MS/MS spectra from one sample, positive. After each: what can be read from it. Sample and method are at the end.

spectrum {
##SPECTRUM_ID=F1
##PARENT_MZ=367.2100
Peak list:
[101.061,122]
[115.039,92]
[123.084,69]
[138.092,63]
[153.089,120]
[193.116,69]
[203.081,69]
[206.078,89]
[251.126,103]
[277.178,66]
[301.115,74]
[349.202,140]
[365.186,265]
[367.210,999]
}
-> Best ion formula, uncertain: C18H32NaO6+. A better scan would help confirm this. tR 202 s.

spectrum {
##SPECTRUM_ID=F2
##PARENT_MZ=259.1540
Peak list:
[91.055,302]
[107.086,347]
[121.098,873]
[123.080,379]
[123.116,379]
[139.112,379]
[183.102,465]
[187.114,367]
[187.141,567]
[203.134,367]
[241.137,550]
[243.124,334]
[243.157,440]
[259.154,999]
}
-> Small ions: 107.086 C8H11+, 91.055 C7H7+. Possible markers: 91.055 (benzyl or tropylium). tR 205 s.

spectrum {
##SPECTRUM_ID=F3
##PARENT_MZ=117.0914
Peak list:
[75.044,34] = C3H7O2+ (C3H6 lost)
[76.053,23]
[83.049,15] = C5H7O+ (CH6O lost)
[86.952,20]
[87.044,62] = C4H7O2+ (C2H6 lost)
[88.047,19]
[89.059,134] = C4H9O2+ (C2H4 lost)
[89.078,17]
[90.063,22]
[98.061,12]
[99.040,16]
[107.069,28]
[112.147,9]
[117.092,999] = C6H13O2+ (precursor)
}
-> C6H13O2+; most likely C6H12O2 as [M+H]+. No structure assigned. A better scan would help confirm this. tR 205 s.
Structure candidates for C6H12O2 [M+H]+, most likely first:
0.34 hexanoate, CCCCCC(=O)O
0.10 Methyl pentanoate, CCCCC(=O)OC
0.06 2-ethylbutyric acid, CCC(CC)C(=O)O
0.04 4-Methylvaleric acid, CC(C)CCC(=O)O
0.04 2-Methylvaleric Acid, CCCC(C)C(=O)O
0.42 other

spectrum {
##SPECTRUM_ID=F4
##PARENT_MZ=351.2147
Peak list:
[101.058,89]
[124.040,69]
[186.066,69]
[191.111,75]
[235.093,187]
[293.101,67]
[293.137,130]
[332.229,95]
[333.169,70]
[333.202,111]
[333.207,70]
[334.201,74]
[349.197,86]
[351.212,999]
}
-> Best ion formula, uncertain: C18H32NaO5+. Another ion of the same compound would help confirm this. tR 207 s.

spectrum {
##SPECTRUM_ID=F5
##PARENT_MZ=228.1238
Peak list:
[105.032,376] = C7H5O+
[109.100,145]
[121.100,89]
[125.094,90]
[127.115,80]
[139.035,58]
[149.060,999] = C9H9O2+ (C2H9NO2 lost)
[150.063,66]
[151.114,82]
[169.089,103]
[190.098,60]
[209.155,118]
[211.096,544] = C11H15O4+ (NH3 lost)
[212.096,86]
}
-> Ion formula C11H18NO4+; adduct and structure open. A better scan would help confirm this. tR 209 s.

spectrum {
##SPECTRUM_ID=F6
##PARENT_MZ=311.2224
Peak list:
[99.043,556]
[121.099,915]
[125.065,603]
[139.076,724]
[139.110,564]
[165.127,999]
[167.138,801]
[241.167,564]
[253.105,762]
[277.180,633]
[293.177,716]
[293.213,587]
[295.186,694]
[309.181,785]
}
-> Ion formula C18H31O4+; adduct and structure open. Some main peaks are unassigned, so the spectrum may be mixed. tR 209 s.

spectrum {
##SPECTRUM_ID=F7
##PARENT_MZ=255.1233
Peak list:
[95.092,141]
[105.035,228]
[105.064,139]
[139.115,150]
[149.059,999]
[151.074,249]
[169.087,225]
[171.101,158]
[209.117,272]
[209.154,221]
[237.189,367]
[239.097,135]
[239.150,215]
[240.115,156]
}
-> C13H19O5+; most likely C13H18O5 as [M+H]+. No structure assigned. Some main peaks are unassigned, so the spectrum may be mixed. tR 211 s.

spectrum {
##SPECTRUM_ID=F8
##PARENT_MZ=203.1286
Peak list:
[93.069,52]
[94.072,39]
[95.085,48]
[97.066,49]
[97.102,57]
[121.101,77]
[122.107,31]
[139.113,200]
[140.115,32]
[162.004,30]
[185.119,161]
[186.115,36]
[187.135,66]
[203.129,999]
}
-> Ion formula C10H19O4+; adduct and structure open. A better scan would help confirm this. tR 214 s.

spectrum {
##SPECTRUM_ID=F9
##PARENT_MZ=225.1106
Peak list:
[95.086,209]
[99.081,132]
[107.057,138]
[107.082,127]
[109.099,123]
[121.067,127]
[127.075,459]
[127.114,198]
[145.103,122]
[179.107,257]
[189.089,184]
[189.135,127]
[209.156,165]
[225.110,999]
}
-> Ion formula C10H18NaO4+; adduct and structure open. Another ion of the same compound would help confirm this. tR 214 s.

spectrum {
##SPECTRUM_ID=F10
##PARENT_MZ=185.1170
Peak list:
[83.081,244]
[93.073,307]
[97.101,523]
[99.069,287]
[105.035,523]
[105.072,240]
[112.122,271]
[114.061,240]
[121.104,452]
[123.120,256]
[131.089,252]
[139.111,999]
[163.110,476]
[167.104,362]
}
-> Ion formula C10H17O3+; adduct and structure open. Some main peaks are unassigned, so the spectrum may be mixed. tR 214 s.

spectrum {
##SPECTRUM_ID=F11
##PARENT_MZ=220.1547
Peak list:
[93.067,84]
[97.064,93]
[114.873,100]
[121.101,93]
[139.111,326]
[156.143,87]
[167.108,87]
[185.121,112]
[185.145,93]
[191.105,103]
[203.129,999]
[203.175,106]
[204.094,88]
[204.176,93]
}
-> Ion formula C10H22NO4+; adduct and structure open. tR 214 s.

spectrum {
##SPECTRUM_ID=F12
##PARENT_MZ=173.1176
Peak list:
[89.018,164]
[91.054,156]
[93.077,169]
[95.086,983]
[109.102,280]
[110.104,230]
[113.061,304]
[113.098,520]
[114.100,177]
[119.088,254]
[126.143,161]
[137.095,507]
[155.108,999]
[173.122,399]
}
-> Ion formula C9H17O3+; adduct and structure open. A better scan would help confirm this. tR 217 s.

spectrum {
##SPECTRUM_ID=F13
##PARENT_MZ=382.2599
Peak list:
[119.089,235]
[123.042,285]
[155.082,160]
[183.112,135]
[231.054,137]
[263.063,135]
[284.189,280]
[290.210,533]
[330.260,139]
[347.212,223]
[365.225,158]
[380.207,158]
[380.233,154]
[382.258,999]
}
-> Best ion formula, uncertain: C21H36NO5+. Some main peaks are unassigned, so the spectrum may be mixed. tR 219 s.

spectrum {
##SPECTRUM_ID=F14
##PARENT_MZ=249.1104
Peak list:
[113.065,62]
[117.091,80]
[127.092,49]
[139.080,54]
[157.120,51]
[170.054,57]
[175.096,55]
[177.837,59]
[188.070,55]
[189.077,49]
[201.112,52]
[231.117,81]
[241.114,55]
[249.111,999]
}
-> Best ion formula, uncertain: C12H18NaO4+. A better scan would help confirm this. tR 223 s.

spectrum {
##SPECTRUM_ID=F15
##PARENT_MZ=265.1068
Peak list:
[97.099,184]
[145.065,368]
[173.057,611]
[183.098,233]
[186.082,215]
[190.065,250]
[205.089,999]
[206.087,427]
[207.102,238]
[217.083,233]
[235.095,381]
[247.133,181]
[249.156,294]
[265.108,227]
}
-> Best ion formula, uncertain: C14H17O5+. A better scan would help confirm this. Some main peaks are unassigned, so the spectrum may be mixed. tR 224 s.

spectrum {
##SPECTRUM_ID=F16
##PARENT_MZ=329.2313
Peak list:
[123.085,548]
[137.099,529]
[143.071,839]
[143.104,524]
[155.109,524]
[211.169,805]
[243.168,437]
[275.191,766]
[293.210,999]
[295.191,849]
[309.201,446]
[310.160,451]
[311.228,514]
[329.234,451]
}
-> Best ion formula, uncertain: C18H33O5+. A better scan would help confirm this. Some main peaks are unassigned, so the spectrum may be mixed. tR 226 s.

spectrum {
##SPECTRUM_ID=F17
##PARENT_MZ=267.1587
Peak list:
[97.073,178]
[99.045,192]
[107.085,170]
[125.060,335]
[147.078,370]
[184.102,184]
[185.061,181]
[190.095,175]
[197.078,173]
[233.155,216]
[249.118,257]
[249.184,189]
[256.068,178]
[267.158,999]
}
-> Best ion formula, uncertain: C13H24NaO4+. A better scan would help confirm this. tR 227 s.

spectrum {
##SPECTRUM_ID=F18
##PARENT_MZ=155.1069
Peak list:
[81.073,67]
[91.053,71]
[93.069,103]
[95.085,558] = C7H11+ (C2H4O2 lost)
[97.066,100]
[101.059,127] = C5H9O2+ (C4H6 lost)
[109.102,208] = C8H13+ (CH2O2 lost)
[110.123,66]
[113.058,94]
[119.085,135] = C9H11+ (2 H2O lost)
[120.090,77]
[137.095,255] = C9H13O+ (H2O lost)
[153.061,79]
[155.106,999] = C9H15O2+ (precursor)
}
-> Ion formula C9H15O2+; adduct and structure open. A better scan would help confirm this. tR 228 s.
Structure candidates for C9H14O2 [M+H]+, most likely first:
0.07 Octahydrocoumarin, trans-(-)-, O=C1CCC2CCCCC2O1
0.06 5-pentyl-3H-furan-2-one, CCCCCC1=CCC(=O)O1
0.03 CCCCC1C=CCC(=O)O1 (in silico)
0.84 other

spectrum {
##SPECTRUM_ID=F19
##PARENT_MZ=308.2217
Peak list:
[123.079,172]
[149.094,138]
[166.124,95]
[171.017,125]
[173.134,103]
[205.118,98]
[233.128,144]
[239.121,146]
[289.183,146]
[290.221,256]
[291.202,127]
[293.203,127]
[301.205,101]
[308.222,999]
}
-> Best ion formula, uncertain: C18H30NO3+. Some main peaks are unassigned, so the spectrum may be mixed. tR 230 s.

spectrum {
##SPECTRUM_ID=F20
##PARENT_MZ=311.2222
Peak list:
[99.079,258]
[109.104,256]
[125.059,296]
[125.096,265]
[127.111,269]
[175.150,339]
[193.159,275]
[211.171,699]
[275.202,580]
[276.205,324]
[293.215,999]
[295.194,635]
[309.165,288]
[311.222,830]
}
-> C18H31O4+; most likely C18H30O4 as [M+H]+. No structure assigned. tR 231 s.

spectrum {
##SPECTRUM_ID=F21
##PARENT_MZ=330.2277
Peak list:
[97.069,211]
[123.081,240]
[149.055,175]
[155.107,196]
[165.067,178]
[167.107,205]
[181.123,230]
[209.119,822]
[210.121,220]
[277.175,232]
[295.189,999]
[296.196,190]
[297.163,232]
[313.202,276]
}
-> Ion formula C17H32NO5+; adduct and structure open. Some main peaks are unassigned, so the spectrum may be mixed. tR 231 s.

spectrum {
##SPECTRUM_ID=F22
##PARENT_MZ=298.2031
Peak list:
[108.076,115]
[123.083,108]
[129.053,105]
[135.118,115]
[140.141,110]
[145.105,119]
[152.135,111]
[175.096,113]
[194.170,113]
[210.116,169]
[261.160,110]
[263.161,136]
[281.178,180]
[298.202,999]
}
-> Best ion formula, uncertain: C16H28NO4+. A better scan would help confirm this. Some main peaks are unassigned, so the spectrum may be mixed. tR 231 s.

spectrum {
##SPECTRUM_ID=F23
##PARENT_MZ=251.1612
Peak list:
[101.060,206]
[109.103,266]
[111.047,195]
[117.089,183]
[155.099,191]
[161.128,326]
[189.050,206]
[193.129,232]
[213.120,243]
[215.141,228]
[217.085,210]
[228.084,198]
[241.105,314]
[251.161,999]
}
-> Best ion formula, uncertain: C13H24NaO3+. A better scan would help confirm this. Some main peaks are unassigned, so the spectrum may be mixed. tR 237 s.

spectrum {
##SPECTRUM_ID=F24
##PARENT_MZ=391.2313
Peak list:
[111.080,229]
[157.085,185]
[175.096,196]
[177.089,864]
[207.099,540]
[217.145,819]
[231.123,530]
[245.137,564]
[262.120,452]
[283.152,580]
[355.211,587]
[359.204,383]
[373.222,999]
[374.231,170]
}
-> Best ion formula, uncertain: C19H35O8+. A better scan would help confirm this. tR 238 s.

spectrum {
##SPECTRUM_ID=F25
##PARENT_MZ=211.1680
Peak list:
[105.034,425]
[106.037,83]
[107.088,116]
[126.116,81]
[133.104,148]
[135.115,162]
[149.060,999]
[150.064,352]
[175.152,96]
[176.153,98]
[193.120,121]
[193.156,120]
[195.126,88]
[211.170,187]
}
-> Losses from the precursor: H2O to 193.156. tR 239 s.

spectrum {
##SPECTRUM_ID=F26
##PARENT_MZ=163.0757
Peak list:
[85.026,22]
[90.032,27]
[102.003,24]
[105.033,711] = C7H5O+ (C3H6O lost)
[106.037,23]
[122.038,23]
[138.036,34]
[151.065,26]
[163.075,999] = C10H11O2+ (precursor)
}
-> C10H11O2+; most likely C10H10O2 as [M+H]+. No structure assigned. tR 239 s.
Structure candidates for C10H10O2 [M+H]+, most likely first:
0.17 1-(7-methoxycyclohepta-1,3,4,6-tetraen-1-yl)ethanone, COC1=CC=C=CC=C1C(C)=O
0.14 Benzoylacetone, CC(=O)CC(=O)c1ccccc1
0.13 2-methyl-7,8-dihydrochromen-4-one, Cc1cc(=O)c2c(o1)CCC=C2
0.07 Allyl benzoate, C=CCOC(=O)c1ccccc1
0.49 other

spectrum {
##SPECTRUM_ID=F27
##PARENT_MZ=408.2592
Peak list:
[111.081,88] = C7H11O+
[129.093,90]
[135.083,94]
[149.094,124]
[175.098,125] = C11H13NO+•
[189.113,132] = C9H17O4+
[203.126,175]
[217.145,186] = C14H19NO+•
[227.129,141]
[231.124,149] = C11H19O5+
[245.138,315] = C12H21O5+
[355.209,211] = C19H31O6+ (2 H2O + NH3 lost)
[373.223,999] = C19H33O7+ (H2O + NH3 lost)
[374.227,366]
}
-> Best ion formula, uncertain: C19H38NO8+. Another ion of the same compound would help confirm this. tR 241 s.

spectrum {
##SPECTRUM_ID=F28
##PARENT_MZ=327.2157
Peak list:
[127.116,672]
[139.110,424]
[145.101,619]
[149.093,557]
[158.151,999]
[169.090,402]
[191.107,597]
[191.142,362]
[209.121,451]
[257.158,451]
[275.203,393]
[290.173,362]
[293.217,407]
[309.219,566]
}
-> Best ion formula, uncertain: C18H31O5+. A better scan would help confirm this. Some main peaks are unassigned, so the spectrum may be mixed. tR 241 s.

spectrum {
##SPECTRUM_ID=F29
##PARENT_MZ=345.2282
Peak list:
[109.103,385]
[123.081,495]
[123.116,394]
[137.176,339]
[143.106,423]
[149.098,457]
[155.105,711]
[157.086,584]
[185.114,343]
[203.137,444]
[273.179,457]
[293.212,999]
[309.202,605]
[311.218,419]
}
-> Best ion formula, uncertain: C18H33O6+. Some main peaks are unassigned, so the spectrum may be mixed. tR 243 s.

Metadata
Source: Homo sapiens
Mass spectrometer: maXis
Preparation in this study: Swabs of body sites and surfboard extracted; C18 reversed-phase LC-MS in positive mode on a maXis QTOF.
Sample metadata: method: C18 reversed phase, positive mode, maXis; material: skin swab: Head
Project: Surferbiome Ireland
